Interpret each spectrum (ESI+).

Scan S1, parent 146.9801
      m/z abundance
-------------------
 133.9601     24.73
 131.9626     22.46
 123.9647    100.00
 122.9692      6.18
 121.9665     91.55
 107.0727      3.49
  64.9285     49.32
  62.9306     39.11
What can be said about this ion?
Likely inorganic or metal-containing ion. It comes off at 728 s.

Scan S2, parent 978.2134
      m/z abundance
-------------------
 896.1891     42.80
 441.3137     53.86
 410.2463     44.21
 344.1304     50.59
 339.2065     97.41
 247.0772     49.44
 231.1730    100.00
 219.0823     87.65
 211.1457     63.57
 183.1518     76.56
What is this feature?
Unassigned. It comes off at 307 s.

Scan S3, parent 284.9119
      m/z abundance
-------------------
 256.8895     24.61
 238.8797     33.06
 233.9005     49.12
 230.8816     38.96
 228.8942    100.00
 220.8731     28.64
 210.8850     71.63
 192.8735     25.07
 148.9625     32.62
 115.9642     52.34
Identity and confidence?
Likely inorganic or metal-containing ion. It comes off at 654 s.

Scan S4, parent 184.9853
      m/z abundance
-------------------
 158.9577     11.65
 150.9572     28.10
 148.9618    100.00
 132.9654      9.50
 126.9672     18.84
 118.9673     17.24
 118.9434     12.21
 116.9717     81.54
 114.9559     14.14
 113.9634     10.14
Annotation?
Likely inorganic or metal-containing ion. It comes off at 735 s.

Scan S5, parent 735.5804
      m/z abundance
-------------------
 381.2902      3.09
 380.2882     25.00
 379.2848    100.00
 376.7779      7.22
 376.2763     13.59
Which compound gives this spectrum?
Tentative composition C42H80NaO8+. This scan alone may not settle the call. It comes off at 488 s.

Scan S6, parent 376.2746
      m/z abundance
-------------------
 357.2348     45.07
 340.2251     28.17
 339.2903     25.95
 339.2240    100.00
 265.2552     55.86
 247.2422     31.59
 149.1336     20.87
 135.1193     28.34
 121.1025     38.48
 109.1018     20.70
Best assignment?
Fragments with one fitting formula: 149.1336 C11H17+, 121.1025 C9H13+, 109.1018 C8H13+. It comes off at 486 s.

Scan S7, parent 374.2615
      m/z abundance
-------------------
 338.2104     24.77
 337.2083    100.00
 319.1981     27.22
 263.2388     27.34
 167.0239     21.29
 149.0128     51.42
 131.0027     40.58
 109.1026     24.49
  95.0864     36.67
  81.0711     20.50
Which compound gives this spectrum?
Fragments with one fitting formula: 109.1026 C8H13+, 95.0864 C7H11+, 81.0711 C6H9+. It comes off at 455 s.

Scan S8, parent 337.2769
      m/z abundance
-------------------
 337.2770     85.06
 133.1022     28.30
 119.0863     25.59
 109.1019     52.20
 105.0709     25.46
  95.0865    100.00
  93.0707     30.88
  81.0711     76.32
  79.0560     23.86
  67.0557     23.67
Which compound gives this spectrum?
A weak lead: MG 18:2, C21H38O4, [M+H-H2O]+. It comes off at 454 s.
Fragment ions: 67.0557 = C5H7+; 79.0560 = C6H7+; 81.0711 = C6H9+; 93.0707 = C7H9+; 95.0865 = C7H11+; 105.0709 = C8H9+; 109.1019 = C8H13+; 119.0863 = C9H11+; 133.1022 = C10H13+; 337.2770 = C21H37O3+ (precursor)

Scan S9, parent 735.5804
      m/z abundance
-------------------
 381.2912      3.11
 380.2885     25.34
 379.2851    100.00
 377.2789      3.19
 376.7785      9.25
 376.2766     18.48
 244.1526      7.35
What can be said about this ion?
Tentative composition C42H80NaO8+. This scan alone may not settle the call. It comes off at 482 s.

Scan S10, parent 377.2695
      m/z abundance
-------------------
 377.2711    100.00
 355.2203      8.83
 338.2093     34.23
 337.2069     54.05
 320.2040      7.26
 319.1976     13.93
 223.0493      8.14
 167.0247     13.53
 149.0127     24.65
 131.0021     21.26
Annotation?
Composition C21H38NaO4+; not identified further. Another ion of the same compound would help confirm this. Some main peaks are unassigned, so the spectrum may be mixed. It comes off at 452 s.

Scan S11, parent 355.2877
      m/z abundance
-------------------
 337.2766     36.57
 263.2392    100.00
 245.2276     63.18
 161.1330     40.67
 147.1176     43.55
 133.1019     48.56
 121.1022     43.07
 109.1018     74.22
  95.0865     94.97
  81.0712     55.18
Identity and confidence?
Ion C21H39O4+, likely [M+H]+ of C21H38O4; structure open. It comes off at 454 s.
Fragment ions: 81.0712 = C6H9+; 95.0865 = C7H11+; 109.1018 = C8H13+; 121.1022 = C9H13+; 133.1019 = C10H13+; 147.1176 = C11H15+; 161.1330 = C12H17+ (loss of C9H22O4); 245.2276 = C18H29+ (loss of C3H10O4); 263.2392 = C18H31O+ (loss of C3H8O3); 337.2766 = C21H37O3+ (loss of H2O)

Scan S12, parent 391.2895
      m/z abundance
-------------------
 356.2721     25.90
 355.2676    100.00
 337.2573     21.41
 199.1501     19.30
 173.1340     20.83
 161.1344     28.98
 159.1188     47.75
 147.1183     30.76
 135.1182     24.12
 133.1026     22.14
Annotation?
Ion C24H39O4+, likely [M+H]+ of C24H38O4; structure open. This scan alone may not settle the call. It comes off at 288 s.
Fragment ions: 133.1026 = C10H13+; 135.1182 = C10H15+; 147.1183 = C11H15+; 159.1188 = C12H15+; 161.1344 = C12H17+; 173.1340 = C13H17+; 199.1501 = C15H19+ (loss of C9H20O4); 355.2676 = C24H35O2+ (loss of 2 H2O)
Possible structures (probability): CC(CCC(=O)O)C1CCC2C3CC(=O)C4CC(O)CCC4(C)C3CCC12C as [M+H]+, p=13%; 3beta,7beta-Dihydroxychol-5-en-24-oic Acid, CC(CCC(=O)O)C1CCC2C3C(O)C=C4CC(O)CCC4(C)C3CCC12C as [M+H]+, p=5%; Muricholic acid, CC(CCC(=O)O)C1CCC2C3C(O)C(O)C4CC(O)CCC4(C)C3CCC12C as [M+H-H2O]+, p=3%; 12alpha-hydroxy-3-oxo-5beta-cholan-24-oate, CC(CCC(=O)O)C1CCC2C3CCC4CC(=O)CCC4(C)C3CC(O)C12C as [M+H]+, p=3%; not listed, p=76%

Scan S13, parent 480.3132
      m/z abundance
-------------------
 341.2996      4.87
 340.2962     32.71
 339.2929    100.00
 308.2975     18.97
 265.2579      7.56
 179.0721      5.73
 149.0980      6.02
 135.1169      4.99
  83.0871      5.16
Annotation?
A weak lead: LPE 18:1, C23H46NO7P, [M+H]+. It comes off at 398 s.
Fragment ions: 83.0871 = C6H11+; 135.1169 = C10H15+; 149.0980 = C10H13O+; 179.0721 = C10H11O3+; 308.2975 = C20H38NO+ (loss of C3H9O6P); 339.2929 = C21H39O3+ (loss of C2H8NO4P)

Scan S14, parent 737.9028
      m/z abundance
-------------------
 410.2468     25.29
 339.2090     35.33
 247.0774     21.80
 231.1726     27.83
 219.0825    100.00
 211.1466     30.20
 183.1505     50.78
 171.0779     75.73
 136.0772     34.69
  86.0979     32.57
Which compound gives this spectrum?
Fragments with one fitting formula: 86.0979 C5H12N+. Often a marker: 86.0979 (leucine or isoleucine immonium); isomers are possible. It comes off at 309 s.

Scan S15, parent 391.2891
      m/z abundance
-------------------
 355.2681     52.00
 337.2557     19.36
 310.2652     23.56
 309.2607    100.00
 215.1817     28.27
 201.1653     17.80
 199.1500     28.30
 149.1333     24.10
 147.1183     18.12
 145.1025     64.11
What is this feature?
Tentatively 12-Ketolithocholic acid, CC(CCC(=O)O)C1CCC2C3CCC4CC(O)CCC4(C)C3CC(=O)C12C (C24H38O4, [M+H]+). It comes off at 341 s.
Fragment ions: 145.1025 = C11H13+; 147.1183 = C11H15+; 149.1333 = C11H17+; 199.1500 = C15H19+ (loss of C9H20O4); 201.1653 = C15H21+ (loss of C9H18O4); 215.1817 = C16H23+ (loss of C8H16O4); 309.2607 = C23H33+ (loss of CH6O4); 337.2557 = C24H33O+ (loss of 3 H2O)
Possible structures for C24H38O4 [M+H]+ (probability): 12-Ketolithocholic acid, CC(CCC(=O)O)C1CCC2C3CCC4CC(O)CCC4(C)C3CC(=O)C12C, p=56%; CC(CC(O)C(=O)O)C1CCC2C3CCC4CCCCC4(C)C3CC(=O)C12C, p=5%; 7beta-Hydroxy-12-oxo-5beta-cholan-24-oic Acid, CC(CCC(=O)O)C1CCC2C3C(O)CC4CCCCC4(C)C3CC(=O)C12C, p=4%; not listed, p=35%

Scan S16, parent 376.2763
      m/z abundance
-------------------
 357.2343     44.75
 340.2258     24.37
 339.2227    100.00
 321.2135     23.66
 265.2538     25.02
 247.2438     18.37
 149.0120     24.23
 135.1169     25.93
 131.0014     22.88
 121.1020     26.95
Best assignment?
Fragments with one fitting formula: 121.1020 C9H13+. It comes off at 488 s.

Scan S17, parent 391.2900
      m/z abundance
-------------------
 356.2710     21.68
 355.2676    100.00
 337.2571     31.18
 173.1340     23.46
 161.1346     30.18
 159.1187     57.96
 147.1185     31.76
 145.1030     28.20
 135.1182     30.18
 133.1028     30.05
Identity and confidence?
Formula candidates: C21H43O4S+, score 0.22. Precursor loses 2 H2O to 355.2676, 3 H2O to 337.2571. Fragments with one fitting formula: 135.1182 C10H15+. It comes off at 289 s.

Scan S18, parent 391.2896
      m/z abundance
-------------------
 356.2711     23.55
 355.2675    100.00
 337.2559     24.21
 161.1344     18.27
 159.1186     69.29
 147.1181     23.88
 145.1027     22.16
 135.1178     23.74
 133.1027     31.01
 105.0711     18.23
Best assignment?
Composition C24H39O4+; not identified further. This scan alone may not settle the call. It comes off at 297 s.
Fragment ions: 105.0711 = C8H9+; 133.1027 = C10H13+; 135.1178 = C10H15+; 145.1027 = C11H13+; 147.1181 = C11H15+; 159.1186 = C12H15+; 161.1344 = C12H17+; 337.2559 = C24H33O+ (loss of 3 H2O); 355.2675 = C24H35O2+ (loss of 2 H2O)
Possible structures (probability): 3beta,6beta-Dihydroxychol-4-en-24-oic Acid, CC(CCC(=O)O)C1CCC2C3CC(O)C4=CC(O)CCC4(C)C3CCC12C as [M+H]+, p=8%; 3beta,7beta-Dihydroxychol-5-en-24-oic Acid, CC(CCC(=O)O)C1CCC2C3C(O)C=C4CC(O)CCC4(C)C3CCC12C as [M+H]+, p=4%; Muricholic acid, CC(CCC(=O)O)C1CCC2C3C(O)C(O)C4CC(O)CCC4(C)C3CCC12C as [M+H-H2O]+, p=4%; not listed, p=84%

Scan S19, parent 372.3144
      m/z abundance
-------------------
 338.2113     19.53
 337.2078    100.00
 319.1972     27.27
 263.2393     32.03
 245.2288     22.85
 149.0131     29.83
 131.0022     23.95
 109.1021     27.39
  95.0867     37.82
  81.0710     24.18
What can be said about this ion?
Tentative composition C21H42NO4+. This scan alone may not settle the call. It comes off at 460 s.
Fragment ions: 81.0710 = C6H9+; 95.0867 = C7H11+; 109.1021 = C8H13+; 245.2288 = C18H29+ (loss of C3H13NO4); 263.2393 = C18H31O+ (loss of C3H11NO3)

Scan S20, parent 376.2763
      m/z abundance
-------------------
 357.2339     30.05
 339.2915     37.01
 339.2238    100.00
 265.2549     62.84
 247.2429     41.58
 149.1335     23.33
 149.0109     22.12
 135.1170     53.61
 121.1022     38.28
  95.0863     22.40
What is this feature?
Fragments with one fitting formula: 149.1335 C11H17+, 121.1022 C9H13+, 95.0863 C7H11+. It comes off at 487 s.

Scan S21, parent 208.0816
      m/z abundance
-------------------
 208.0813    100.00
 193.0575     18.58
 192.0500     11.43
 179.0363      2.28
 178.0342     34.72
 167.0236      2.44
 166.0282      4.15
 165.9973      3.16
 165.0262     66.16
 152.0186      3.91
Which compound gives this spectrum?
Ion C11H14NOS+, likely [M+H]+ of C11H13NOS; structure open. This scan alone may not settle the call. It comes off at 307 s.
Fragment ions: 152.0186 = C7H6NOS+ (loss of C4H8); 178.0342 = C9H8NOS+ (loss of C2H6); 192.0500 = C10H10NOS+ (loss of CH4); 208.0813 = C11H14NOS+ (precursor)

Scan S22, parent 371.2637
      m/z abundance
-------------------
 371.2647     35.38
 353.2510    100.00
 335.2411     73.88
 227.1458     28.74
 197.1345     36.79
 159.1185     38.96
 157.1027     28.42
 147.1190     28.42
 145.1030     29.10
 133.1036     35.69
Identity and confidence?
Formula candidates: C21H39O3S+, score 0.19. Precursor loses H2O to 353.2510, 2 H2O to 335.2411. It comes off at 294 s.

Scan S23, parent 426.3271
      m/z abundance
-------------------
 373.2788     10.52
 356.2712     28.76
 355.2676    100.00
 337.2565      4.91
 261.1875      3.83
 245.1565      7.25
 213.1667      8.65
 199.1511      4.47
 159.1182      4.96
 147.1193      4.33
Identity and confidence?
Likely cholic acid, CC(CCC(=O)O)C1CCC2C3C(O)CC4CC(O)CCC4(C)C3CC(O)C12C or a close isomer (C24H40O5, [M+NH4]+). This scan alone may not settle the call. It comes off at 314 s.
Fragment ions: 159.1182 = C12H15+; 337.2565 = C24H33O+ (loss of H11NO4); 355.2676 = C24H35O2+ (loss of H9NO3)
Possible structures for C24H40O5 [M+NH4]+ (probability): cholic acid, CC(CCC(=O)O)C1CCC2C3C(O)CC4CC(O)CCC4(C)C3CC(O)C12C, p=33%; Muricholic acid, CC(CCC(=O)O)C1CCC2C3C(O)C(O)C4CC(O)CCC4(C)C3CCC12C, p=14%; 1,3,12-Trihydroxycholan-24-oic acid, CC(CCC(=O)O)C1CCC2C3CCC4CC(O)CC(O)C4(C)C3CC(O)C12C, p=4%; avicholic acid, CC(CCC(=O)O)C1C(O)CC2C3C(O)CC4CC(O)CCC4(C)C3CCC21C, p=4%; 6a,12a-Dihydroxylithocholic acid, CC(CCC(=O)O)C1CCC2C3CC(O)C4CC(O)CCC4(C)C3CC(O)C12C, p=3%; not listed, p=42%

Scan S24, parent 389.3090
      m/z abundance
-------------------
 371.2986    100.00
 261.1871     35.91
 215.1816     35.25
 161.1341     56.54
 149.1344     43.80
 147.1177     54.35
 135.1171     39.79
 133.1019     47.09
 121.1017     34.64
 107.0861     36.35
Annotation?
Composition C25H41O3+; not identified further. This scan alone may not settle the call. It comes off at 420 s.
Fragment ions: 107.0861 = C8H11+; 121.1017 = C9H13+; 133.1019 = C10H13+; 135.1171 = C10H15+; 147.1177 = C11H15+; 149.1344 = C11H17+; 161.1341 = C12H17+; 215.1816 = C16H23+ (loss of C9H18O3); 261.1871 = C17H25O2+ (loss of C8H16O); 371.2986 = C25H39O2+ (loss of H2O)
Possible structures for C25H42O4 [M+H-H2O]+ (probability): Methyl Deoxycholate, COC(=O)CCC(C)C1CCC2C3CCC4CC(O)CCC4(C)C3CC(O)C12C, p=20%; COC1CCC2(C)C(CCC3C2CC(O)C2(C)C(C(C)CCC(=O)O)CCC32)C1, p=3%; not listed, p=77%

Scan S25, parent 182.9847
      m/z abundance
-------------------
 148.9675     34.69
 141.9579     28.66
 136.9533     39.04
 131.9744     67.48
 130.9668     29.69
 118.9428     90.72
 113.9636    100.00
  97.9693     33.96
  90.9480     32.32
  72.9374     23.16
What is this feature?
Likely inorganic or metal-containing ion. It comes off at 742 s.

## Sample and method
Sample origin: Mus musculus
Instrument: impact
Study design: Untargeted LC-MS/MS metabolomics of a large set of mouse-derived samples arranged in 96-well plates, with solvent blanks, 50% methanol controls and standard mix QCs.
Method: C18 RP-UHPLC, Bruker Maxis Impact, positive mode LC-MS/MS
Keywords: GNPS, Metabolomics, mus musculus
